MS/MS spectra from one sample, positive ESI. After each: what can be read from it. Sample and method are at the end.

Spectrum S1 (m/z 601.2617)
140.1439 [6] 149.0959 [5] [C10H13O+] 155.1170 [5] 175.1827 [5]
199.1106 [6] [C12H16NaO+] 202.0583 [6] 217.1307 [6] 221.0811 [11] [C12H13O4+]
221.1593 [5] 303.1234 [7] [C17H19O5+] 319.1562 [6] [C18H23O5+] 321.1316 [100] [C15H22NaO6+]
322.1348 [13] 323.1419 [5] 333.1565 [5] [C15H25O8+] 400.0755 [5]
526.1981 [7] 557.2663 [9] 599.3232 [5] 599.3622 [5]
599.5305 [7] 601.2631 [98] [C30H42NaO11+ (precursor)]
What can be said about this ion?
Ion formula probably C30H42NaO11+. Estimated probability 0.84. Retention 4.5 min.

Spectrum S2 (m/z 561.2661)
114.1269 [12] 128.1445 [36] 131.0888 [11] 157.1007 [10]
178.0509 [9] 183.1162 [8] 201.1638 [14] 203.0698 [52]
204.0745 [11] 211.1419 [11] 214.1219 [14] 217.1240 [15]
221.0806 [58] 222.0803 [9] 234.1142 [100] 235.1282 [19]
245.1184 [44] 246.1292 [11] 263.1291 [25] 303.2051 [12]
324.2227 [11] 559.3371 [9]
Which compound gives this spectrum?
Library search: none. No confident formula. Small ions: 157.1007 C12H13+, 128.1445 C8H18N+. Retention 4.5 min.

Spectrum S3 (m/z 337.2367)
119.0870 [26] 133.1012 [17] [C10H13+] 145.1007 [28] [C11H13+] 147.1178 [33] [C11H15+]
159.1180 [67] [C12H15+] 160.1210 [18] 161.1321 [35] [C12H17+] 171.1172 [39] [C13H15+]
173.1323 [62] [C13H17+] 183.1169 [32] [C14H15+] 187.1478 [27] [C14H19+] 197.1332 [28]
207.1384 [18] [C13H19O2+] 211.1473 [29] 213.1630 [15] 215.1425 [26]
253.1937 [100] 254.1983 [21] 271.2061 [64] [C19H27O+ (CH6O3 lost)] 272.2103 [17]
289.2137 [45] 299.2021 [33]
What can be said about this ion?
C20H33O4+; most likely C20H32O4 as [M+H]+. No structure assigned. Estimated probability 0.94. Retention 4.5 min.

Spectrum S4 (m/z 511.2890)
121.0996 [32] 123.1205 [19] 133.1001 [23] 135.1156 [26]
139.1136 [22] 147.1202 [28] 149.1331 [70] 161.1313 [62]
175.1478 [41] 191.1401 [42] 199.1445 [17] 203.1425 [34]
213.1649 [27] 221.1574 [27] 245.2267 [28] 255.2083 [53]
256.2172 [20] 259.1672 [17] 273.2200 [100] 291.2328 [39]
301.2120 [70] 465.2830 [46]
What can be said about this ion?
Ion formula probably C27H43O9+. Retention 4.8 min.

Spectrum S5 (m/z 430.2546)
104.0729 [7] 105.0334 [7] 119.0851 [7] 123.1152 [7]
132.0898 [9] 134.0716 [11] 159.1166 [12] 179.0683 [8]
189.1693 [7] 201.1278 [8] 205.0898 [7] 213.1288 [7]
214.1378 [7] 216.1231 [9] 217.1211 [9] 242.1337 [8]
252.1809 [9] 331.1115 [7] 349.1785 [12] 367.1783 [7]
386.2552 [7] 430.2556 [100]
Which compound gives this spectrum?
Ion formula probably C23H37NNaO5+. This ion alone may not settle the call. Retention 5.1 min.

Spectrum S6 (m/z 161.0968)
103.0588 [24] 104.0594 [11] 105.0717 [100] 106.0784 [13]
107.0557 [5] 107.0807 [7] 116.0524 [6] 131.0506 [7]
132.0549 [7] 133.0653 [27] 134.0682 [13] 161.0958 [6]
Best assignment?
Ion formula probably C11H13O+. Possibly formed in the source. Some main peaks are unassigned, so the spectrum may be mixed. Retention 5.3 min.

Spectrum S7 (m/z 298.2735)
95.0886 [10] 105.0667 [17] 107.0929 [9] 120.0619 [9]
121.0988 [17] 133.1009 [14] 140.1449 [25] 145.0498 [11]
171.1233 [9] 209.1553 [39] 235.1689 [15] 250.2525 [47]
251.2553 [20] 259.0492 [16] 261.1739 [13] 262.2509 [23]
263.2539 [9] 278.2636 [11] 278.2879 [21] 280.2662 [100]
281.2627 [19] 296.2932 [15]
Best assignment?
Composition C18H36NO2+; not identified further. Some main peaks are unassigned, so the spectrum may be mixed. Retention 5.4 min.

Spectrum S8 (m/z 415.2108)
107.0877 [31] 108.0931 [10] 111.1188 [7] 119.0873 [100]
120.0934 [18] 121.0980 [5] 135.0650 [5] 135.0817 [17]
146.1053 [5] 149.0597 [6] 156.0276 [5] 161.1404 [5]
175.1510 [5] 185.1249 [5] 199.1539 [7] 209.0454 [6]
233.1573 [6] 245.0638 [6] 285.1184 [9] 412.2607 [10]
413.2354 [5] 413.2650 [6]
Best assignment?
C24H31O6+; most likely C24H30O6 as [M+H]+. No structure assigned. Some main peaks are unassigned, so the spectrum may be mixed. Retention 5.4 min.

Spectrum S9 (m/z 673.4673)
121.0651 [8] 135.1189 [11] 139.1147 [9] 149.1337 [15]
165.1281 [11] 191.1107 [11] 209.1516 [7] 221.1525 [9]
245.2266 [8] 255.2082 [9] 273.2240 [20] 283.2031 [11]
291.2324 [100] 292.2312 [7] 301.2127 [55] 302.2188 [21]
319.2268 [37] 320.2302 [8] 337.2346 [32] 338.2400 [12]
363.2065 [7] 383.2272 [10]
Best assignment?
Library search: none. No confident formula. Small ions: 165.1281 C11H17O+, 149.1337 C11H17+, 121.0651 C8H9O+. Retention 5.5 min.

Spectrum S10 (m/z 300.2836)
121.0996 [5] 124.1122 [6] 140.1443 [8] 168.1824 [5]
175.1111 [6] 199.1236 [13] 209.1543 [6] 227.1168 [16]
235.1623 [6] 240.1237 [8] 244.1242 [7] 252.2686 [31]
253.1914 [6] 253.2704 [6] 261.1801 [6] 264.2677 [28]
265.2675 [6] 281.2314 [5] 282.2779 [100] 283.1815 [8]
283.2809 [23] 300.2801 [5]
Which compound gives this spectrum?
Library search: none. No confident formula. Retention 5.7 min.

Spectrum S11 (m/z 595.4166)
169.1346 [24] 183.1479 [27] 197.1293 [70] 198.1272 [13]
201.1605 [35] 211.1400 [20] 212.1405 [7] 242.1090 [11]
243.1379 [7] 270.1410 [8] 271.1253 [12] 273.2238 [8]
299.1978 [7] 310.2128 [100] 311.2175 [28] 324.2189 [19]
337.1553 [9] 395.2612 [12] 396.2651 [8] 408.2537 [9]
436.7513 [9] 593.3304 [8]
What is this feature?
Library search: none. No confident formula. Small ions: 169.1346 C9H17N2O+. Retention 5.7 min.

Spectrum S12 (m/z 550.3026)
120.0819 [24] [C8H10N+] 134.0613 [10] 146.0611 [6] [C9H8NO+] 160.0760 [100] [C10H10NO+]
161.0795 [11] 170.0599 [13] [C11H8NO+] 171.1489 [10] [C9H19N2O+] 177.1024 [10] [C10H13N2O+]
188.0709 [67] [C11H10NO2+] 199.1455 [5] [C10H19N2O2+] 205.0968 [22] [C11H13N2O2+] 217.0963 [6]
219.1492 [39] [C13H19N2O+] 245.0916 [15] [C13H13N2O3+] 247.1454 [25] [C14H19N2O2+] 299.1403 [11] [C17H19N2O3+]
302.1496 [6] [C16H20N3O3+] 304.1650 [12] [C16H22N3O3+] 307.1435 [7] 316.1626 [18] [C12H22N5O5+]
335.1384 [6] 344.1590 [6]
What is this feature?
C30H40N5O5+; most likely C30H39N5O5 as [M+H]+. No structure assigned. Estimated probability 0.81. Retention 5.8 min.

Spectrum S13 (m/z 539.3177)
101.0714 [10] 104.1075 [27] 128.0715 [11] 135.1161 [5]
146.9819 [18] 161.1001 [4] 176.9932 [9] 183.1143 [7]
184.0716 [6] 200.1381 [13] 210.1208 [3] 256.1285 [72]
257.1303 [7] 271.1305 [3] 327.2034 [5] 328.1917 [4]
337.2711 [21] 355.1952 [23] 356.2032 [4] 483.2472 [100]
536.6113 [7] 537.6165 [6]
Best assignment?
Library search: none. No confident formula. Small ions: 128.0715 C6H10NO2+, 104.1075 C5H14NO+, 101.0714 C4H9N2O+. Possible markers: 104.1075 (choline). Retention 5.8 min.

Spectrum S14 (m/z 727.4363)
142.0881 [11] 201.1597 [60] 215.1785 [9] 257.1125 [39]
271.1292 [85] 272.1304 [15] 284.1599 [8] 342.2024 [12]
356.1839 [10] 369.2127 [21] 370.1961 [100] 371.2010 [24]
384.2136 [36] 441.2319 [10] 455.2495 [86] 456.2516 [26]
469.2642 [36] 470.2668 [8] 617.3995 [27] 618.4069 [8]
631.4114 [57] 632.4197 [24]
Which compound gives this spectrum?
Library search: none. Formula candidates: C37H63N2O12+ 0.10. Retention 5.9 min.

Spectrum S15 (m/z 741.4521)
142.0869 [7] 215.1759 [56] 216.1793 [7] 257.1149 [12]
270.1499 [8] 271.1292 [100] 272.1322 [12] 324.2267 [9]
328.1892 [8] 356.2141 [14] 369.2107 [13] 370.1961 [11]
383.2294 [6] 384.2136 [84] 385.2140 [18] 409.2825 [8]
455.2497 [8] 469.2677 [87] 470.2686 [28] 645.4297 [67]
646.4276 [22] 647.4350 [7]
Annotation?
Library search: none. Formula candidates: C38H65N2O12+ 0.11. Small ions: 142.0869 C7H12NO2+. Retention 6.2 min.

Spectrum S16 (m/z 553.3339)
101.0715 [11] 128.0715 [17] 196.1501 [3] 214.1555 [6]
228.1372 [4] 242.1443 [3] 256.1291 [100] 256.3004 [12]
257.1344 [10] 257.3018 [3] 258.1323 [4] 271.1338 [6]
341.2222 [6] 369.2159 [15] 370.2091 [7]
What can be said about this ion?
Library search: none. No confident formula. Small ions: 128.0715 C6H10NO2+, 101.0715 C4H9N2O+. Retention 6.3 min.

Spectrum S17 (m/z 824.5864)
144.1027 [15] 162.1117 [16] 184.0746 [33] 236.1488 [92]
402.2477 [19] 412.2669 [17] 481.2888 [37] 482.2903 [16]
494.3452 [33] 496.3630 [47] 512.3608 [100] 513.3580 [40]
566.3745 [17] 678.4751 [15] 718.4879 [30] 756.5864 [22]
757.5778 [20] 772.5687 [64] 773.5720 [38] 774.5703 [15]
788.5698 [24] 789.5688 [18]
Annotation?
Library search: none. No confident formula. Mass differences fit 2 H2O to 788.5698. Small ions: 144.1027 C7H14NO2+. Retention 7.3 min.

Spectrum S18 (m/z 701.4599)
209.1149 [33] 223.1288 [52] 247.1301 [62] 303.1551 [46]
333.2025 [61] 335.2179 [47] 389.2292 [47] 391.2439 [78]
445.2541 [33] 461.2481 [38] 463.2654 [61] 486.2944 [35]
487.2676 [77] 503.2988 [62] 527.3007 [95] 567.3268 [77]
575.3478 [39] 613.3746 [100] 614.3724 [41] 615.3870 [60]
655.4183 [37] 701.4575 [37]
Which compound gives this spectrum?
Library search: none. Formula candidates: C43H59F2N4O2+ 0.16. Mass differences fit C2H6O to 655.4183. Retention 7.8 min.

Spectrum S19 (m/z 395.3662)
105.0735 [23] 107.0883 [12] 109.1035 [21] 131.0879 [19]
133.1023 [36] [C10H13+] 135.1201 [13] 145.1017 [100] [C11H13+] 147.1174 [36] [C11H15+]
157.1015 [28] [C12H13+] 159.1167 [70] [C12H15+] 160.1223 [16] 161.1352 [25]
173.1326 [29] [C13H17+] 185.1335 [16] [C14H17+] 199.1478 [17] [C15H19+] 200.2389 [17]
201.1609 [12] 211.1497 [11] [C16H19+] 213.1703 [16] 284.3294 [23]
285.3315 [12] 395.3696 [41] [C29H47+ (precursor)]
What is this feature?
Composition C29H47+; not identified further. This scan alone may not settle the call. Estimated probability 0.94. Retention 8.5 min.

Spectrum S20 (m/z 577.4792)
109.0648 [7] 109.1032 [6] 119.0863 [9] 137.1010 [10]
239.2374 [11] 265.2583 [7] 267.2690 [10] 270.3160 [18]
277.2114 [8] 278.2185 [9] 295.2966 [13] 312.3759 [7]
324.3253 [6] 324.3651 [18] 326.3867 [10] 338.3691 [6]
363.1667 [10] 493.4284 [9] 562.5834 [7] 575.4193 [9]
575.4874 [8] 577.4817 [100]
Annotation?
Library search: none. No confident formula. Small ions: 119.0863 C9H11+. Retention 8.6 min.

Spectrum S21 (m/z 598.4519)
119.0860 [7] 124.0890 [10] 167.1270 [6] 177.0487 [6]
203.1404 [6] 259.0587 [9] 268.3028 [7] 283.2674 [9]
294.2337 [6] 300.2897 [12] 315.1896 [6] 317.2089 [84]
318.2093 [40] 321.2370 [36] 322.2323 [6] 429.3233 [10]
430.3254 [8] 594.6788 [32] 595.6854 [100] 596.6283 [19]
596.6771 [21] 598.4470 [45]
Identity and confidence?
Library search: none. No confident formula. Small ions: 119.0860 C9H11+. Retention 9.1 min.

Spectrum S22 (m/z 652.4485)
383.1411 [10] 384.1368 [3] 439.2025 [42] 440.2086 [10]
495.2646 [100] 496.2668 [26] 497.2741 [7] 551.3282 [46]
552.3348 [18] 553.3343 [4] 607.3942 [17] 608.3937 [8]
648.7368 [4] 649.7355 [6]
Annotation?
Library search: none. Formula candidates: C40H63NO4P+ 0.08. Mass differences fit C2H7N to 607.3942. Retention 9.5 min.

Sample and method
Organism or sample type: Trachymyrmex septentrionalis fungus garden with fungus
Instrument: maXis
Sample metadata: strain: JKS1884; extract: dichloromethane-methanol 2:1; method: C18 reverse phase, ESI positive, maXis Q-TOF; material: fungus garden
Project: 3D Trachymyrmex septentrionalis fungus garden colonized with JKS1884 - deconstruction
